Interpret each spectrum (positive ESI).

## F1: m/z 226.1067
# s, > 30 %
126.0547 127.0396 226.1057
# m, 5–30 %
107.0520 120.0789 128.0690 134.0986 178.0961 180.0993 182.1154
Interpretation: Precursor loses CO2 to 182.1154. Likely formula C11H15NO4 ([M+H]+, ion C11H16NO4+). It comes off at 36 s.

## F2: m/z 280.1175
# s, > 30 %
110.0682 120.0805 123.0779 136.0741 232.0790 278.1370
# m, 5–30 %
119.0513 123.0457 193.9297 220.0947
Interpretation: Precursor loses C2H4O2 to 220.0947. Fragments: 136.0741 C8H10NO+, 120.0805 C8H10N+. Best ion formula, uncertain: C14H18NO5+. Much of the strong signal is not assigned to this ion. It comes off at 36 s.

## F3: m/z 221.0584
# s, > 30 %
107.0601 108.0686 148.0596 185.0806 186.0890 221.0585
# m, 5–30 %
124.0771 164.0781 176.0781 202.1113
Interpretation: Precursor loses HCl to 185.0806. Fragment formulas: 185.0806 C10H9N4+, 107.0601 C6H7N2+. Likely formula C10H9ClN4 ([M+H]+, ion C10H10ClN4+). Much of the strong signal is not assigned to this ion. It comes off at 40 s.

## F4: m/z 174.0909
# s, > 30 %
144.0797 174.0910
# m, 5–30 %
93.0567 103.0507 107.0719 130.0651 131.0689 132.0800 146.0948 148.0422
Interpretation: Precursor loses CO to 146.0948, CH2O to 144.0797, C2H2O to 132.0800. Fragment formulas: 146.0948 C10H12N+, 144.0797 C10H10N+, 132.0800 C9H10N+, 130.0651 C9H8N+. Likely formula C11H11NO ([M+H]+, ion C11H12NO+). It comes off at 41 s.

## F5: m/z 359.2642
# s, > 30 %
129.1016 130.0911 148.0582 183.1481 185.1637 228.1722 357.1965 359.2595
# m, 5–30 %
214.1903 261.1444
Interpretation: Best ion formula, uncertain: C17H35N4O4+. A better scan would help confirm this. It comes off at 42 s.
Ranked candidates for C17H34N4O4 [M+H]+: Lys-Val-Leu, CC(C)CC(NC(=O)C(NC(=O)C(N)CCCCN)C(C)C)C(=O)O 0.19; Val-Lys-Leu, CC(C)CC(NC(=O)C(CCCCN)NC(=O)C(N)C(C)C)C(=O)O 0.08; Lys-Val-Ile, CCC(C)C(NC(=O)C(NC(=O)C(N)CCCCN)C(C)C)C(=O)O 0.07; Val-Lys-Ile, CCC(C)C(NC(=O)C(CCCCN)NC(=O)C(N)C(C)C)C(=O)O 0.03; other 0.63

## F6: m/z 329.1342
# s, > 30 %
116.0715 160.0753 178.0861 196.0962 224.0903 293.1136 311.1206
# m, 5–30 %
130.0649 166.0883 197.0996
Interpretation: Precursor loses 2 H2O to 293.1136. Main product ions: 311.1206 C14H19N2O6+, 224.0903 C11H14NO4+, 196.0962 C10H14NO3+, 178.0861 C10H12NO2+. Best ion formula, uncertain: C14H21N2O7+. It comes off at 43 s.

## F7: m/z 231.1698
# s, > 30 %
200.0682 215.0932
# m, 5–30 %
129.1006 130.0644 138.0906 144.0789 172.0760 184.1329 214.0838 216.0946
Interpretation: Fragment formulas: 184.1329 C10H18NO2+, 138.0906 C8H12NO+, 129.1006 C6H13N2O+. Best ion formula, uncertain: C11H23N2O3+. Much of the strong signal is not assigned to this ion. It comes off at 45 s.

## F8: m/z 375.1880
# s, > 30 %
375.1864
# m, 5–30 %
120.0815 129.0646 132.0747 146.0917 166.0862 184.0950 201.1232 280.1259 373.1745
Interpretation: Likely formula C15H26N4O7 ([M+H]+, ion C15H27N4O7+). A better scan would help confirm this. It comes off at 46 s.
Ranked candidates for C15H26N4O7 [M+H]+: Asn-Glu-Leu, CC(C)CC(NC(=O)C(CCC(=O)O)NC(=O)C(N)CC(N)=O)C(=O)O 0.11; Asn-Glu-Ile, CCC(C)C(NC(=O)C(CCC(=O)O)NC(=O)C(N)CC(N)=O)C(=O)O 0.07; other 0.82

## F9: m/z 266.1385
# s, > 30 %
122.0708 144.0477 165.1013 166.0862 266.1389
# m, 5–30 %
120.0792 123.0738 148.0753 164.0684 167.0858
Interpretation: Precursor loses C6H10O4 to 120.0792. Fragments: 167.0858 C13H11+, 166.0862 C9H12NO2+, 120.0792 C8H10N+. Best ion formula, uncertain: C14H20NO4+. Much of the strong signal is not assigned to this ion. It comes off at 47 s.

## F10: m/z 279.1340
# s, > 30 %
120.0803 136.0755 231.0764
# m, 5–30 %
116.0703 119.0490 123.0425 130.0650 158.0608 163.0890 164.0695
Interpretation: Likely formula C14H18N2O4 ([M+H]+, ion C14H19N2O4+). Likely class: Carboxylic acids and derivatives. A better scan would help confirm this. It comes off at 48 s.

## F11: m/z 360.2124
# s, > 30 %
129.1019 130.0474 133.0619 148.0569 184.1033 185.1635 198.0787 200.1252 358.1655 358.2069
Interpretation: Ion formula C16H30N3O6+; adduct and structure open. A better scan would help confirm this. It comes off at 50 s.

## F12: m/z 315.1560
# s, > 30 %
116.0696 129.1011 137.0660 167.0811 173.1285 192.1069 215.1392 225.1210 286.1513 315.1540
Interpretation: Best ion formula, uncertain: C14H23N2O6+. The call may need more than this one scan. It comes off at 53 s.

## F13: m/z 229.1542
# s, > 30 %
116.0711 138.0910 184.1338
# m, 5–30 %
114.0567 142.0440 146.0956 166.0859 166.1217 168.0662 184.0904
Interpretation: Precursor loses CH3NO to 184.1338, C3H9NO2 to 138.0910. Fragments: 184.1338 C10H18NO2+, 166.1217 C10H16NO+, 138.0910 C8H12NO+, 116.0711 C5H10NO2+. Best ion formula, uncertain: C11H21N2O3+. It comes off at 61 s.

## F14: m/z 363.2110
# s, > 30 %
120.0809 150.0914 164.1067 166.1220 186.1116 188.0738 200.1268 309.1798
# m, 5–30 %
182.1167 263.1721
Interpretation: Precursor loses 3 H2O to 309.1798. Low-mass fragments fit 120.0809 C8H10N+. Often a marker: 120.0809 (phenylalanine immonium); isomers are possible. It comes off at 62 s.

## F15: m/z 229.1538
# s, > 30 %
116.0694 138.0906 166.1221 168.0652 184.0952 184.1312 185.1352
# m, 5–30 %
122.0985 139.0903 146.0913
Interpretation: Precursor loses CH3NO to 184.1312, C2H7N to 184.0952, C3H9NO2 to 138.0906. Best ion formula, uncertain: C11H21N2O3+. A better scan would help confirm this. It comes off at 63 s.

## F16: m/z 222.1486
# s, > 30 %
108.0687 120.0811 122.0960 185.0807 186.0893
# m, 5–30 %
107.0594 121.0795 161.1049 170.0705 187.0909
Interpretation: Best ion formula, uncertain: C13H20NO2+. A better scan would help confirm this. Much of the strong signal is not assigned to this ion. It comes off at 64 s.

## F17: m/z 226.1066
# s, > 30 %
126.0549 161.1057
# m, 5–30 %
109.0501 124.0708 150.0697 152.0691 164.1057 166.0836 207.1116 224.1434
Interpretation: Best ion formula, uncertain: C11H16NO4+. A better scan would help confirm this. Much of the strong signal is not assigned to this ion. It comes off at 67 s.

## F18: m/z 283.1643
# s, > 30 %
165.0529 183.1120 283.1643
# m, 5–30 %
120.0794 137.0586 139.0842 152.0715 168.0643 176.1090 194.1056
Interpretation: Best ion formula, uncertain: C14H23N2O4+. This ion alone may not settle the call. It comes off at 72 s.

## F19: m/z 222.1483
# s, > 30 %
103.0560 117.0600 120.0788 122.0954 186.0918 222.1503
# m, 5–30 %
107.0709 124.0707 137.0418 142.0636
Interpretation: Fragment formulas: 142.0636 C10H8N+, 122.0954 C8H12N+. Best ion formula, uncertain: C13H20NO2+. Much of the strong signal is not assigned to this ion. It comes off at 73 s.

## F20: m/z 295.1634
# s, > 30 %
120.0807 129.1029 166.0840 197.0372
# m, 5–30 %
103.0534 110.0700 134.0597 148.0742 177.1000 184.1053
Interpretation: Best ion formula, uncertain: C15H23N2O4+. A better scan would help confirm this. It comes off at 77 s.

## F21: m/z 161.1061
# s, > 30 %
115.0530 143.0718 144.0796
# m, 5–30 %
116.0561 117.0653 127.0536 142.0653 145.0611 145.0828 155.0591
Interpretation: Precursor loses NH3 to 144.0796. [M+H]+ of C10H12N2; best candidate, uncertain: Tryptamine, NCCc1c[nH]c2ccccc12. A better scan would help confirm this. It comes off at 81 s.
Ranked candidates for C10H12N2 [M+H]+: Tryptamine, NCCc1c[nH]c2ccccc12 0.64; other 0.36

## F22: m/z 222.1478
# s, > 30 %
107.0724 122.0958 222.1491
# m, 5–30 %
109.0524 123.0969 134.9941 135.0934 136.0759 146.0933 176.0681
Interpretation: Ion formula C13H20NO2+; adduct and structure open. A better scan would help confirm this. It comes off at 87 s.

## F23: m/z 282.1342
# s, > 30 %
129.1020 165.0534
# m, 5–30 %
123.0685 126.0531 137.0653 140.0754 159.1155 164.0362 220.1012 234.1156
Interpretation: Best ion formula, uncertain: C14H20NO5+. A better scan would help confirm this. It comes off at 90 s.

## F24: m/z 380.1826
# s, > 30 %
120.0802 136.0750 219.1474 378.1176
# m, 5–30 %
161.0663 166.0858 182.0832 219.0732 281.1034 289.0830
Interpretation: Low-mass fragments fit 120.0802 C8H10N+. Often a marker: 120.0802 (phenylalanine immonium); isomers are possible. It comes off at 94 s.

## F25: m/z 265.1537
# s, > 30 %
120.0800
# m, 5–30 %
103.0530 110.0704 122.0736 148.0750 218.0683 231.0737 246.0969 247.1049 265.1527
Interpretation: Assigned ions: 148.0750 C9H10NO+, 120.0800 C8H10N+, 103.0530 C8H7+. Best ion formula, uncertain: C14H21N2O3+. It comes off at 95 s.

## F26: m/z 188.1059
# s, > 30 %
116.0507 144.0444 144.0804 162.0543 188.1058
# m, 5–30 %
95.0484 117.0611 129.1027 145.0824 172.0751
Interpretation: Ion formula C12H14NO+; adduct and structure open. A better scan would help confirm this. It comes off at 97 s.

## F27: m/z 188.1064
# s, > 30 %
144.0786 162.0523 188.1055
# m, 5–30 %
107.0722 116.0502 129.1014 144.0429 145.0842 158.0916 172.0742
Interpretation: Fragments: 172.0742 C11H10NO+, 144.0429 C9H6NO+, 116.0502 C8H6N+. Likely formula C12H13NO ([M+H]+, ion C12H14NO+). It comes off at 98 s.

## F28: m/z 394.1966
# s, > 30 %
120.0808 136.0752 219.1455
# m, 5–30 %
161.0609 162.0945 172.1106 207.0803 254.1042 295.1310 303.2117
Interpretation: Assigned ions: 207.0803 C15H11O+, 172.1106 C12H14N+, 136.0752 C8H10NO+, 120.0808 C8H10N+. Best ion formula, uncertain: C19H28N3O6+. It comes off at 102 s.

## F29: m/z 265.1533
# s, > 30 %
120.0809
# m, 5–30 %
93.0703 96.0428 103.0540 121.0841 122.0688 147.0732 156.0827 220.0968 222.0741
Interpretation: Fragment formulas: 220.0968 C12H14NO3+, 120.0809 C8H10N+, 103.0540 C8H7+, 93.0703 C7H9+. Likely formula C14H20N2O3 ([M+H]+, ion C14H21N2O3+). Likely class: Carboxylic acids and derivatives. It comes off at 105 s.

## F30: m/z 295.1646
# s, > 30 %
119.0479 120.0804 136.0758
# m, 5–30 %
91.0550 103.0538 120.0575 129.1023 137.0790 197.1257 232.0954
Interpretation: Peaks explained: 136.0758 C8H10NO+, 120.0804 C8H10N+. Likely formula C15H22N2O4 ([M+H]+, ion C15H23N2O4+). Likely class: Carboxylic acids and derivatives. It comes off at 105 s.

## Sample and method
The study covers: Homo sapiens, Rattus norvegicus
Mass spectrometer: maXis
Preparation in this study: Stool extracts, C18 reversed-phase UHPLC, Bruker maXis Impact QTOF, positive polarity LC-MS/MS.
Material: stool
Method: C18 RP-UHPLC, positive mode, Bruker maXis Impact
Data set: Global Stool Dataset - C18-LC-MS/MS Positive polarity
Tags: Stool
Accession: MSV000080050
